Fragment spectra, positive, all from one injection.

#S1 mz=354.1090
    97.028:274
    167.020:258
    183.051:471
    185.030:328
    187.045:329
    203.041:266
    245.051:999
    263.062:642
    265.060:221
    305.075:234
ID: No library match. Formula: undetermined. Retention time: 0.3 min.

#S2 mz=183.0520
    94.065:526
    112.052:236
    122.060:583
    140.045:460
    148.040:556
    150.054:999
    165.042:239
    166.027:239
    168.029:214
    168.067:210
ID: Tentative composition C6H7N4O3+. Retention time: 0.5 min.

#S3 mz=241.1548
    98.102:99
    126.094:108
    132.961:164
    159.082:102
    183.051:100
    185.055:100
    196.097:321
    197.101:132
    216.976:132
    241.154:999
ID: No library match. Formula: undetermined. Mass differences fit C2H7N to 196.097. Retention time: 0.5 min.

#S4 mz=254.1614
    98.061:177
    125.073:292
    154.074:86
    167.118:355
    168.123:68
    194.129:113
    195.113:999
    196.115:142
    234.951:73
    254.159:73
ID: Tentatively Verpacamide A, NC(N)=NCCCC1NC(=O)C2CCCN2C1=O or a related isomer (C11H19N5O2, [M+H]+). Class: Carboxylic acids and derivatives. (p = 0.63). Retention time: 0.5 min.
Peaks: m/z 98.061 C5H8NO+; m/z 125.073 C6H9N2O+; m/z 154.074 C5H8N5O+; m/z 167.118 C9H15N2O+ loss of C2H5N3O; m/z 194.129 C10H16N3O+ loss of CH4N2O; m/z 195.113 C10H15N2O2+ loss of CH5N3; m/z 254.159 C11H20N5O2+ (precursor)
Possible structures for C11H19N5O2 [M+H]+ (probability): Verpacamide A, NC(N)=NCCCC1NC(=O)C2CCCN2C1=O (63%); none of these (37%)

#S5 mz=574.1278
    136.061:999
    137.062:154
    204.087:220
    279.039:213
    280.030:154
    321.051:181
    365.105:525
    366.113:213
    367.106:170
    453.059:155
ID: Tentative composition C19H25N7O12P+. (p = 0.56). Retention time: 0.5 min.
Possible structures for C19H24N7O12P [M+H]+ (probability): Nc1ncnc2c1ncn2C1OC(CO)C(OP(=O)(O)OCC2OC(n3ccc(=O)[nH]c3=O)C(O)C2O)C1O (15%); Uridylyladenosine, Nc1ncnc2c1ncn2C1OC(COP(=O)(O)OC2C(CO)OC(n3ccc(=O)[nH]c3=O)C2O)C(O)C1O (10%); none of these (75%)

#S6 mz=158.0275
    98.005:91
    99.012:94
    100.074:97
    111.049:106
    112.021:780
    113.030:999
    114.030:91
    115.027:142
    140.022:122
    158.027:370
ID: Tentative composition C6H8NO2S+. The call may need more than this one scan. (p = 0.58). Retention time: 0.7 min.
Peaks: m/z 98.005 C4H4NS+ loss of C2H4O2; m/z 112.021 C5H6NS+ loss of CH2O2; m/z 158.027 C6H8NO2S+ (precursor)
Possible structures for C6H7NO2S [M+H]+ (probability): Cc1ncsc1CC(=O)O (39%); none of these (61%)

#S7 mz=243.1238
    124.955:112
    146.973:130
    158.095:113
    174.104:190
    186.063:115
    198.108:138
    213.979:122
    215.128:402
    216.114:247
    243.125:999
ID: Tentative composition C13H15N4O+. This scan alone may not settle the call. Retention time: 0.8 min.

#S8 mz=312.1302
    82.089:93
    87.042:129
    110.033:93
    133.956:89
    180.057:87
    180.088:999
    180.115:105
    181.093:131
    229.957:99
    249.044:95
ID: [M+H]+ of C12H17N5O5; best candidate, uncertain: N2,N2-Dimethylguanosine, CN(C)c1nc2c(ncn2C2OC(CO)C(O)C2O)c(=O)[nH]1. Class: Purine nucleosides. (p = 0.58). Retention time: 0.9 min.
Peaks: m/z 180.057 C11H6N3+; m/z 180.088 C7H10N5O+
Possible structures for C12H17N5O5 [M+H]+ (probability): N2,N2-Dimethylguanosine, CN(C)c1nc2c(ncn2C2OC(CO)C(O)C2O)c(=O)[nH]1 (58%); none of these (42%)

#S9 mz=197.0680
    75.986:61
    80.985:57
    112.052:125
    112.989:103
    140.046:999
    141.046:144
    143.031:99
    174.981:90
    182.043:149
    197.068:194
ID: [M+H]+ of C7H8N4O3; best candidate, uncertain: 1,7-dimethyluric acid, Cn1c(=O)[nH]c2[nH]c(=O)n(C)c2c1=O. (p = 0.58). Retention time: 1.1 min.
Peaks: m/z 112.052 C4H6N3O+ loss of C3H3NO2; m/z 140.046 C5H6N3O2+ loss of C2H3NO; m/z 197.068 C7H9N4O3+ (precursor)
Possible structures for C7H8N4O3 [M+H]+ (probability): 1,7-dimethyluric acid, Cn1c(=O)[nH]c2[nH]c(=O)n(C)c2c1=O (58%); 1,9-dimethyluric acid, Cn1c(=O)[nH]c2c([nH]c(=O)n2C)c1=O (14%); none of these (28%)

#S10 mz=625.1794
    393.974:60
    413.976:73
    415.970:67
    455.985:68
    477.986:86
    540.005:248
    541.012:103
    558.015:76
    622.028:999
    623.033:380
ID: Ion formula C28H33O16+; adduct and structure open. Much of the strong signal is not assigned to this ion. Retention time: 1.5 min.

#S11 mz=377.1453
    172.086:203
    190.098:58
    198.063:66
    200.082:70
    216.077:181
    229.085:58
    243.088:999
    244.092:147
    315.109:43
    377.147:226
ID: Likely Riboflavin, Cc1cc2nc3c(=O)[nH]c(=O)nc-3n(CC(O)C(O)C(O)CO)c2cc1C (C17H20N4O6, [M+H]+). Class: Pteridines and derivatives. (p = 0.90). Retention time: 2.9 min.
Peaks: m/z 172.086 C10H10N3+; m/z 190.098 C10H12N3O+; m/z 200.082 C11H10N3O+; m/z 216.077 C11H10N3O2+; m/z 315.109 C15H15N4O4+ (*C(O)C(O)Cn1c2nc(=O)[nH]c(=O)c-2nc2cc(C)c(C)cc21); m/z 377.147 C17H21N4O6+ (precursor)
Possible structures for C17H20N4O6 [M+H]+ (probability): Riboflavin, Cc1cc2nc3c(=O)[nH]c(=O)nc-3n(CC(O)C(O)C(O)CO)c2cc1C (90%); none of these (10%)

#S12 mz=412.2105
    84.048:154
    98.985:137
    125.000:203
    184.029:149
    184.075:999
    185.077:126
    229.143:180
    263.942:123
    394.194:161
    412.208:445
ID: A weak lead: LPC 9:1;O, C17H34NO8P, [M+H]+. This scan alone may not settle the call. (p = 0.84). Retention time: 3.2 min.
Peaks: m/z 98.985 H4O4P+; m/z 125.000 C2H6O4P+; m/z 229.143 C12H21O4+; m/z 412.208 C17H35NO8P+ (precursor)

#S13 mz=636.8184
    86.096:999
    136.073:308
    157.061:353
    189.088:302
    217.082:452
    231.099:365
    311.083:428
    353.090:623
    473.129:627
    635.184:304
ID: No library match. Formula: undetermined. Small ions: 86.096 C5H12N+. Commonly read as 86.096 (leucine or isoleucine immonium), though other structures fit. Retention time: 3.3 min.

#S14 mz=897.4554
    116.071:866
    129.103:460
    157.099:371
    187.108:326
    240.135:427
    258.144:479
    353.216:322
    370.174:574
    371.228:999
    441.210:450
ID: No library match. Formula: undetermined. Small ions: 116.071 C5H10NO2+. Retention time: 3.4 min.

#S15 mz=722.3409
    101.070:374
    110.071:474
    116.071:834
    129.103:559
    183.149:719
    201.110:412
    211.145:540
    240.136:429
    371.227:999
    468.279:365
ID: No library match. Formula: undetermined. Small ions: 116.071 C5H10NO2+, 101.070 C4H9N2O+. Retention time: 3.4 min.

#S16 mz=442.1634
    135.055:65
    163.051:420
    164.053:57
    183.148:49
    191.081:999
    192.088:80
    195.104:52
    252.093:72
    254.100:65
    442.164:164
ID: C22H25ClN5O3+; most likely C22H24ClN5O3 as [M+H]+. No structure assigned. Class: Benzimidazoles. (p = 0.78). Retention time: 3.6 min.
Peaks: m/z 135.055 C7H7N2O+; m/z 191.081 C10H11N2O2+; m/z 192.088 C8H10N5O+; m/z 195.104 C11H15O3+; m/z 254.100 C7H17ClN5O3+; m/z 442.164 C22H25ClN5O3+ (precursor)
Possible structures for C22H24ClN5O3 [M+H]+ (probability): O=c1[nH]c2cc(O)ccc2n1CCCN1CCC(n2c(=O)[nH]c3cc(Cl)ccc32)CC1 (30%); O=c1[nH]c2cccc(O)c2n1CCCN1CCC(n2c(=O)[nH]c3cc(Cl)ccc32)CC1 (24%); O=c1[nH]c2ccc(O)cc2n1CCCN1CCC(n2c(=O)[nH]c3cc(Cl)ccc32)CC1 (11%); O=c1[nH]c2c(O)cccc2n1CCCN1CCC(n2c(=O)[nH]c3cc(Cl)ccc32)CC1 (5%); none of these (30%)

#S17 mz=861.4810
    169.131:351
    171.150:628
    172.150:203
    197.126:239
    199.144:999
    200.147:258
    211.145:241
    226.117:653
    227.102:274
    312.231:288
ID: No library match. Formula: undetermined. Retention time: 3.6 min.

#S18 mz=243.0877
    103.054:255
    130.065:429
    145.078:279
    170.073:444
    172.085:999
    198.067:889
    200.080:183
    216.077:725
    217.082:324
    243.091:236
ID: Ion formula C12H11N4O2+; adduct and structure open. Class: Pteridines and derivatives. This scan alone may not settle the call. (p = 0.98). Retention time: 3.7 min.
Peaks: m/z 103.054 C8H7+; m/z 130.065 C9H8N+; m/z 170.073 C10H8N3+ loss of C2H3NO2; m/z 198.067 C11H8N3O+ loss of CH3NO; m/z 216.077 C11H10N3O2+ loss of HCN

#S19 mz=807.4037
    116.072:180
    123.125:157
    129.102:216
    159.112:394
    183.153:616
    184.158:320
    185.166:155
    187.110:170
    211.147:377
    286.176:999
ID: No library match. Formula: undetermined. Small ions: 116.072 C5H10NO2+. Retention time: 3.9 min.

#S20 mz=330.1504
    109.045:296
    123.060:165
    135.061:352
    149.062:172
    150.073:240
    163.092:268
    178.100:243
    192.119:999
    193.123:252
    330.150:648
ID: [M+H]+ of C19H20FNO3; best candidate, uncertain: Paroxetine, Fc1ccc(C2CCNCC2COc2ccc3c(c2)OCO3)cc1. Class: Piperidines. (p = 0.58). Retention time: 4.6 min.
Peaks: m/z 109.045 C7H6F+; m/z 123.060 C8H8F+; m/z 135.061 C9H8F+; m/z 149.062 C6H10FO3+; m/z 150.073 C9H9FN+; m/z 163.092 C11H12F+; m/z 192.119 C12H15FN+; m/z 330.150 C19H21FNO3+ (precursor)
Possible structures for C19H20FNO3 [M+H]+ (probability): Paroxetine, Fc1ccc(C2CCNCC2COc2ccc3c(c2)OCO3)cc1 (58%); none of these (42%)

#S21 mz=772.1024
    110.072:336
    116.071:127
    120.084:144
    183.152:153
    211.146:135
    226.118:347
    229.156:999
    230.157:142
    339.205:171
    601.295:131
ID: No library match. Formula: undetermined. Small ions: 116.071 C5H10NO2+. Retention time: 4.6 min.

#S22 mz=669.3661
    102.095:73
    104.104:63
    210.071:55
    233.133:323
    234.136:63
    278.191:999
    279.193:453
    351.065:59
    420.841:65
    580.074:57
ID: Tentative composition C42H50N2NaO4+. This scan alone may not settle the call. (p = 0.89). Retention time: 4.7 min.
Possible structures for C21H25NO2 [2M+Na]+ (probability): CN(C)CCCC1(OC=O)c2ccccc2CCc2ccccc21 (in silico) (12%); none of these (88%)

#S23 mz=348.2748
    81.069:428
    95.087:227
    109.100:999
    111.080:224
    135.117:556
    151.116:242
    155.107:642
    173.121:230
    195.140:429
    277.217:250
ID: Tentative composition C18H38NO5+. (p = 0.84). Retention time: 4.8 min.
Peaks: m/z 81.069 C6H9+; m/z 95.087 C7H11+; m/z 109.100 C8H13+; m/z 111.080 C7H11O+; m/z 135.117 C10H15+; m/z 155.107 C9H15O2+; m/z 277.217 C18H29O2+ loss of H9NO3

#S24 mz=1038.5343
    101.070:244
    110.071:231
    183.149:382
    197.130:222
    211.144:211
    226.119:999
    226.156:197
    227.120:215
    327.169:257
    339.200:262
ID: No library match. Formula: undetermined. Small ions: 101.070 C4H9N2O+. Retention time: 4.9 min.

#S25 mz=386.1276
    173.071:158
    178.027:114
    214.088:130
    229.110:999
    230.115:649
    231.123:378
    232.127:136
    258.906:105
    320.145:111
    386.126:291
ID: Tentative composition C18H20N5O3S+. (p = 0.56). Retention time: 5.0 min.
Peaks: m/z 173.071 C10H9N2O+; m/z 178.027 C4H8N3O3S+; m/z 229.110 C12H13N4O+; m/z 386.126 C18H20N5O3S+ (precursor)
Possible structures for C18H19N5O3S [M+H]+ (probability): COc1ccc(C)c(Nc2nccnc2NS(=O)(=O)c2cccc(N)c2)c1 (10%); none of these (90%)

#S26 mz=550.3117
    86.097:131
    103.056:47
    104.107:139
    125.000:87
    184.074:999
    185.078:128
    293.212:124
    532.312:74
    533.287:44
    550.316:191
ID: C26H49NO9P+; most likely C26H48NO9P as [M+H]+. No structure assigned. Class: Glycerophospholipids. (p = 0.81). Retention time: 5.1 min.
Peaks: m/z 86.097 C5H12N+; m/z 103.056 C8H7+; m/z 104.107 C5H14NO+; m/z 125.000 C2H6O4P+; m/z 184.074 C5H15NO4P+; m/z 293.212 C18H29O3+; m/z 533.287 C26H46O9P+ loss of NH3; m/z 550.316 C26H49NO9P+ (precursor)

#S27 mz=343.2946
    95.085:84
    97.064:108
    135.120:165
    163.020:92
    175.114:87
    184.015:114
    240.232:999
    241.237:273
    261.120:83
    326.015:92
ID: Tentative composition C19H39N2O3+. (p = 0.89). Retention time: 5.3 min.
Peaks: m/z 95.085 C7H11+; m/z 97.064 C6H9O+; m/z 175.114 C12H15O+; m/z 240.232 C15H30NO+

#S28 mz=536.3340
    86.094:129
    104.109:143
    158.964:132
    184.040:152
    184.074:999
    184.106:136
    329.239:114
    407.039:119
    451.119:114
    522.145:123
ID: Tentative composition C26H51NO8P+. Much of the strong signal is not assigned to this ion. Retention time: 5.3 min.

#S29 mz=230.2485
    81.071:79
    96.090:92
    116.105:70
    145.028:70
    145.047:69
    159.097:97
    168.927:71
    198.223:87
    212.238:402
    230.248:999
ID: Tentative composition C14H32NO+. Retention time: 5.7 min.

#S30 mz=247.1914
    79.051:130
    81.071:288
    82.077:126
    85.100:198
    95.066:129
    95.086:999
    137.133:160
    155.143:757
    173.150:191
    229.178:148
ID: A weak lead: MG 10:0, C13H26O4, [M+H]+. (p = 0.58). Retention time: 5.8 min.
Peaks: m/z 81.071 C6H9+; m/z 85.100 C6H13+; m/z 95.086 C7H11+; m/z 137.133 C10H17+; m/z 155.143 C10H19O+ loss of C3H8O3; m/z 229.178 C13H25O3+ loss of H2O

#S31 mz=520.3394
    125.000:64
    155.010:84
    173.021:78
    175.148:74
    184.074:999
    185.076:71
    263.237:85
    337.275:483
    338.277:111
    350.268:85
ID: A weak lead: LPC 18:2, C26H50NO7P, [M+H]+. This scan alone may not settle the call. (p = 0.51). Retention time: 6.3 min.
Peaks: m/z 125.000 C2H6O4P+; m/z 155.010 C3H8O5P+; m/z 173.021 C3H10O6P+; m/z 175.148 C13H19+; m/z 184.074 C5H15NO4P+; m/z 263.237 C18H31O+; m/z 337.275 C21H37O3+; m/z 350.268 C21H36NO3+

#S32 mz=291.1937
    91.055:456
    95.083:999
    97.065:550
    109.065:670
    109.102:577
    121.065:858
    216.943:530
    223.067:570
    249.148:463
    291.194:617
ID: Tentative composition C18H27O3+. This scan alone may not settle the call. Much of the strong signal is not assigned to this ion. Retention time: 6.5 min.

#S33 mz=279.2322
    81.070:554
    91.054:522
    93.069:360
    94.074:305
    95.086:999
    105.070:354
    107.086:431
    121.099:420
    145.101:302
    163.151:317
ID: Probably FA 18:3, C18H30O2, as [M+H]+. (p = 0.70). Retention time: 6.7 min.
Peaks: m/z 81.070 C6H9+; m/z 91.054 C7H7+; m/z 93.069 C7H9+; m/z 95.086 C7H11+; m/z 105.070 C8H9+; m/z 107.086 C8H11+; m/z 145.101 C11H13+

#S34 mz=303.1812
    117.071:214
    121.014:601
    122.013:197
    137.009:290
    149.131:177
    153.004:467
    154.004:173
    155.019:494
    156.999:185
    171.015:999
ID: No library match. Formula: undetermined. Retention time: 7.0 min.

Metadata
Source: Homo sapiens
Instrument: maXis
Method: RPLC positive mode, maXis impact HD
Material: breast milk
Dataset: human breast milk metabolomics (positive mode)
Tags: breast milk, prenatal, drugs
Repository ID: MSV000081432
